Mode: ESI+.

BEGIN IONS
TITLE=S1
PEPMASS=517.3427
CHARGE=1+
151.1116 5 C10H15O+
199.0516 5 C9H12O3P+
255.1140 8 C13H20O3P+
291.1141 26 C16H20O3P+
347.1766 100 C20H28O3P+ loss of C11H22O
385.2285 12
387.2073 8 C23H32O3P+ loss of C8H18O
403.2391 18 C24H36O3P+ loss of C7H14O
405.2178 24 C23H34O4P+ loss of C8H16
441.2908 22
443.2697 4 C27H40O3P+ loss of C4H10O
461.2806 13 C27H42O4P+ loss of C4H8
END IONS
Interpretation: Ion formula probably C31H50O4P+. Confidence 0.55. RT = 27.0 min

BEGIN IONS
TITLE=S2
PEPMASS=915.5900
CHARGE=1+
369.2314 12
370.3192 9
371.2964 11
563.3683 5 C29H56O8P+
635.4169 4 C36H59O9+
653.5705 22 C40H77O6+
654.5557 33 C43H74O4+•
655.5801 100
697.5239 6 C40H73O9+
859.6071 7 C47H88O11P+ loss of C2O2
879.5598 6
886.6365 14
897.5739 46
898.7748 4
915.5946 29 C49H88O13P+ precursor
END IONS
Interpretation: A weak lead: PI 40:4, C49H87O13P, [M+H]+. A better scan would help confirm this. Confidence 0.69. RT = 27.0 min

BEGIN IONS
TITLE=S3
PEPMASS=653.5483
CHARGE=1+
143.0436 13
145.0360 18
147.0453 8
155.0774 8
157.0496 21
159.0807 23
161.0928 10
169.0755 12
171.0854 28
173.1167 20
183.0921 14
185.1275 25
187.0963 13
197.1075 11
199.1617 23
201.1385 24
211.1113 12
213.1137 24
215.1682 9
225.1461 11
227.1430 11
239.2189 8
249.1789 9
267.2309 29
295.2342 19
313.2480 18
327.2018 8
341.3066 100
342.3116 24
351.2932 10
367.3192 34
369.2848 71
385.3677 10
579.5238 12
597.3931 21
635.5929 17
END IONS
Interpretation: Ion formula C43H73O4+; adduct and structure open. A better scan would help confirm this. RT = 27.1 min

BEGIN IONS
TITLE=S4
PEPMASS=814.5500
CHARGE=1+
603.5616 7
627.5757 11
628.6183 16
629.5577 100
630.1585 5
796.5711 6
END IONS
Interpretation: Ion formula probably C42H82NNaO10P+. Another ion of the same compound would help confirm this. Confidence 0.52. RT = 27.1 min

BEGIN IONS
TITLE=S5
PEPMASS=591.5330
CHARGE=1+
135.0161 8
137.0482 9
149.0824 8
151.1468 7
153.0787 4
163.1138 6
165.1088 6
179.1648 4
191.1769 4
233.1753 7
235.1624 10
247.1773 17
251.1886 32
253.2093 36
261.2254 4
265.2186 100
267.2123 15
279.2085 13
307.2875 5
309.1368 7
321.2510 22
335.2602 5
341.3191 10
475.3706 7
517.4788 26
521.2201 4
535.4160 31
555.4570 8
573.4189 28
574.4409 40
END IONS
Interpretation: Ion formula C38H71O4+; adduct and structure open. A better scan would help confirm this. RT = 27.1 min

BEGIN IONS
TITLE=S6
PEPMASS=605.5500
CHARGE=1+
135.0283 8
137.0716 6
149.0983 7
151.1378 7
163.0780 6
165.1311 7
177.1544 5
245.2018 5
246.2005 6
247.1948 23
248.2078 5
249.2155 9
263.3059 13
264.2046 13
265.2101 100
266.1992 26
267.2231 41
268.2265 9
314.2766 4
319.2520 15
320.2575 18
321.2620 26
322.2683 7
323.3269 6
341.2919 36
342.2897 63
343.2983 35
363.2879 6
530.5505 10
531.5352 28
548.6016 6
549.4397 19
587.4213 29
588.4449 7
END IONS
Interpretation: Ion formula C39H73O4+; adduct and structure open. A better scan would help confirm this. RT = 27.2 min

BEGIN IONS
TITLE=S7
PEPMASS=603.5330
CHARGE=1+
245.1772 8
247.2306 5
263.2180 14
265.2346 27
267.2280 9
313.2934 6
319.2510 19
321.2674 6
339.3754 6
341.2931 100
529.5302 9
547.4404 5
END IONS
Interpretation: Ion formula probably C39H71O4+. A better scan would help confirm this. Some main peaks are unassigned, so the spectrum may be mixed. RT = 27.2 min

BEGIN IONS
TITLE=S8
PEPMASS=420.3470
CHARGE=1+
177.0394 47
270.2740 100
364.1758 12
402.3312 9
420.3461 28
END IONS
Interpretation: Ion formula probably C26H46NO3+. A better scan would help confirm this. Some main peaks are unassigned, so the spectrum may be mixed. RT = 27.3 min

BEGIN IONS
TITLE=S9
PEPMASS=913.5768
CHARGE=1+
282.9595 17
283.9776 6
341.3500 4
369.2756 8
631.6100 10
651.5511 7 C38H76NaO6+
652.6060 14
653.5797 100
671.5776 4
895.7057 7
END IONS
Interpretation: C47H87NaO13P+; most likely C47H87O13P as [M+Na]+. No structure assigned. A better scan would help confirm this. Confidence 0.76. RT = 27.5 min

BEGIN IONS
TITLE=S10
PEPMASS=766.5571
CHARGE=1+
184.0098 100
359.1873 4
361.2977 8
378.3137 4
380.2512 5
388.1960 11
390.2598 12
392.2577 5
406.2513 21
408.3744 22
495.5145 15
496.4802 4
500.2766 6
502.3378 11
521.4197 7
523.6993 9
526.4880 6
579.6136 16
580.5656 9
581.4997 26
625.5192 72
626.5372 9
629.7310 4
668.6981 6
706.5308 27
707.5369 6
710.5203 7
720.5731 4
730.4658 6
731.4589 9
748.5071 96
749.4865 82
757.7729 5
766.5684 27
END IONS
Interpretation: Ion formula probably C40H81NO10P+. RT = 27.5 min

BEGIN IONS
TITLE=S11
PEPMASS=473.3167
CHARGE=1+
305.1297 12 C17H22O3P+ loss of C12H24
361.1917 100 C21H30O3P+ loss of C8H16
417.2541 26 C25H38O3P+ loss of C4H8
END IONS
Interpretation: C29H46O3P+; most likely C29H45O3P as [M+H]+. No structure assigned. Likely class: Benzene and substituted derivatives. Confidence 0.70. RT = 27.6 min.
Possible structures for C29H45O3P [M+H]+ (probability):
  30% CC(C)(C)c1ccc(OP(C)(=O)Oc2ccc(C(C)(C)C)cc2C(C)(C)C)c(C(C)(C)C)c1
  11% bis(2,4-ditert-butylphenyl) methyl phosphite, COP(Oc1ccc(C(C)(C)C)cc1C(C)(C)C)Oc1ccc(C(C)(C)C)cc1C(C)(C)C
  4% Cc1cc(C(C)(C)C)c(OP(O)Oc2ccc(C(C)(C)C)cc2C(C)(C)C)c(C(C)(C)C)c1
  3% Cc1cc(C(C)(C)C)cc(C(C)(C)C)c1OP(O)Oc1ccc(C(C)(C)C)cc1C(C)(C)C
  52% not listed

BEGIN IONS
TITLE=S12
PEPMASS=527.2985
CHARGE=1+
149.0596 20 C9H9O2+
159.0804 4 C11H11O+
163.1117 93 C11H15O+
205.1221 8 C13H17O2+
305.1744 4 C18H25O4+
365.1954 25 C20H29O6+ loss of C11H14O
471.2368 11 C27H35O7+ loss of C4H8
527.3000 100 C31H43O7+ precursor
END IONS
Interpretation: C31H43O7+; most likely C31H42O7 as [M+H]+. No structure assigned. Confidence 0.86. RT = 27.7 min.
Possible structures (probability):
  17% CC(C)(C)c1cc(CCC(=O)OCC2(COC(=O)CCc3ccc(O)c(C(C)(C)C)c3)COC2)ccc1O as [M+H]+ (in silico)
  10% CC(C)(C)c1cc(CCC(=O)OCC(CO)(CO)COC(=O)CCc2ccc(O)c(C(C)(C)C)c2)ccc1O as [M+H-H2O]+
  73% not listed

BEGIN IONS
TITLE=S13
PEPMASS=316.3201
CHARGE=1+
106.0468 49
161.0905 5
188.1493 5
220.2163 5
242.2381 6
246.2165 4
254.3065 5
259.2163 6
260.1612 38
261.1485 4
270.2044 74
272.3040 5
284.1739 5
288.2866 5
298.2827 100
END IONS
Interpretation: Ion formula probably C19H42NO2+. A better scan would help confirm this. RT = 27.8 min

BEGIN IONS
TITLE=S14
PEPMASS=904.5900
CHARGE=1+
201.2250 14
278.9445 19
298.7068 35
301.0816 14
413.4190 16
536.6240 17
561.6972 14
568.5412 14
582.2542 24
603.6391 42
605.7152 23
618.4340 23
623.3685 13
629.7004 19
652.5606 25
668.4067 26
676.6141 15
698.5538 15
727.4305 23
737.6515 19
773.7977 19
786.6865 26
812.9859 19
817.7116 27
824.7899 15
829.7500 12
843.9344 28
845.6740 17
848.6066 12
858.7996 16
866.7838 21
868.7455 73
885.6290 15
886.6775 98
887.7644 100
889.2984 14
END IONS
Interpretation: Ion formula probably C47H87NO13P+. A better scan would help confirm this. Some main peaks are unassigned, so the spectrum may be mixed. RT = 27.9 min

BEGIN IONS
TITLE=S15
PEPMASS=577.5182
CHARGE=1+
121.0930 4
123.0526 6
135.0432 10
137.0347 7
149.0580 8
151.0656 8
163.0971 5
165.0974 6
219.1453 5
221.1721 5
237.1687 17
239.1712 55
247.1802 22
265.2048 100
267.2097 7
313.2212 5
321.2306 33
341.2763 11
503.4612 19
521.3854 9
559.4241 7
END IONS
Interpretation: Ion formula C37H69O4+; adduct and structure open. A better scan would help confirm this. Some main peaks are unassigned, so the spectrum may be mixed. RT = 27.9 min

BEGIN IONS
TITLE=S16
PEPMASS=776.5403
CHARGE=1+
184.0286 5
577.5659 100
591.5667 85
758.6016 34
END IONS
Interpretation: Ion formula C41H79NO10P+; adduct and structure open. A better scan would help confirm this. RT = 27.9 min

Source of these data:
Source: Homo sapiens
Acquired on: LTQ Orbitrap Velos
Study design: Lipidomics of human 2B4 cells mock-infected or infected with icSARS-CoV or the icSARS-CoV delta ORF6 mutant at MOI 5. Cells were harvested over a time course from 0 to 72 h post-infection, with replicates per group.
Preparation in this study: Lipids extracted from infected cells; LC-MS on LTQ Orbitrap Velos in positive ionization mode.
Sample metadata: material: cells; strain: 2B4; treatment: icSARS-CoV delta ORF6 mutant infection; time: 12 h post-infection; dose: MOI 5; method: lipidomics, positive ionization, LTQ Orbitrap Velos
Data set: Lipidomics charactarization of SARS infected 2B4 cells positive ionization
